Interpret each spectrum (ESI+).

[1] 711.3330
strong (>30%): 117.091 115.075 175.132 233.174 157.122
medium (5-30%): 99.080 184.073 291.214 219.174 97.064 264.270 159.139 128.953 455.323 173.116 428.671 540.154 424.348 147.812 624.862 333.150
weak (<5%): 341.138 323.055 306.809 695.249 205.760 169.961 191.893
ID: Fragments with one fitting formula: 117.091 C6H13O2+, 115.075 C6H11O2+, 99.080 C6H11O+. No formula scored well. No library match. It comes off at 27.2 min.

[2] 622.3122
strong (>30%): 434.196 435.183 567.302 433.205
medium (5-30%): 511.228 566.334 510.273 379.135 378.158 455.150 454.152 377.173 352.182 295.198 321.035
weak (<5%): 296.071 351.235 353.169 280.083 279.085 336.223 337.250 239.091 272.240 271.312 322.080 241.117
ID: Ion C33H51O7P2+, likely [M+H]+ of C33H50O7P2; structure open. What was isolated is the M+1 isotope of that ion. It comes off at 35.3 min.

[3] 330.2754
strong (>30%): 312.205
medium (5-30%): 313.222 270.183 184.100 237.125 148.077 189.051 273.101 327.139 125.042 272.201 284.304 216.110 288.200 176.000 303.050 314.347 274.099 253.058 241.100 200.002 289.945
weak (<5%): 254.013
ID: Tentative composition C20H37NNaO+. This ion alone may not settle the call. It comes off at 25.6 min.

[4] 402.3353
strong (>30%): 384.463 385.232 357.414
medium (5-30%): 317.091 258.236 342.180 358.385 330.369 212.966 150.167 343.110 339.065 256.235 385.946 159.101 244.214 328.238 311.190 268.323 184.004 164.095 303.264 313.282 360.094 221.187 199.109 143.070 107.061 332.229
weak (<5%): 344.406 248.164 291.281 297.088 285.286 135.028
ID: Tentative composition C26H44NO2+. A better scan would help confirm this. Much of the strong signal is not assigned to this ion. It comes off at 33.5 min.

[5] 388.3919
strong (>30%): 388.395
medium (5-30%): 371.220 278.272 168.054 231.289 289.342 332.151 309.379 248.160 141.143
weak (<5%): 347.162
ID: Tentative composition C27H50N+. It comes off at 25.0 min.

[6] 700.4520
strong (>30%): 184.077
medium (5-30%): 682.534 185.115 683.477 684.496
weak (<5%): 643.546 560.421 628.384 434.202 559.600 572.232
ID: Tentative composition C37H67NO9P+. It comes off at 23.2 min.

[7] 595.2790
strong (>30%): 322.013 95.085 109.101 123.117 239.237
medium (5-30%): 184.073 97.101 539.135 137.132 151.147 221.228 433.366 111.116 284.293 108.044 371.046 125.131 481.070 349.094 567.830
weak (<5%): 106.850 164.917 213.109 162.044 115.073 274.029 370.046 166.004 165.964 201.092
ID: Fragments with one fitting formula: 151.147 C11H19+, 137.132 C10H17+, 123.117 C9H15+, 111.116 C8H15+, 109.101 C8H13+, 97.101 C7H13+, 95.085 C7H11+. Tentative formulas, best first: C36H39N2O6+, score 0.08. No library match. It comes off at 36.0 min.

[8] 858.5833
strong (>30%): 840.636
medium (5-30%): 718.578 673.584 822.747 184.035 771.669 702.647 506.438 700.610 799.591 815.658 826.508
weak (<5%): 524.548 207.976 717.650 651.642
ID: Tentative composition C46H85NO11P+. It comes off at 32.3 min.

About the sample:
Source: Mus musculus
Mass spectrometer: LTQ Orbitrap Velos
Sample: strain: C57BL/6J; extract: MPLEx chloroform/methanol, lipid phase; treatment: wild-type West Nile virus; method: LC-MS/MS lipidomics, positive mode, C18 150 mm; time: 2 days; material: brain cortex
Data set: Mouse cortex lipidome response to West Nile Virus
Tags: omics, lipidomics, WNV
MassIVE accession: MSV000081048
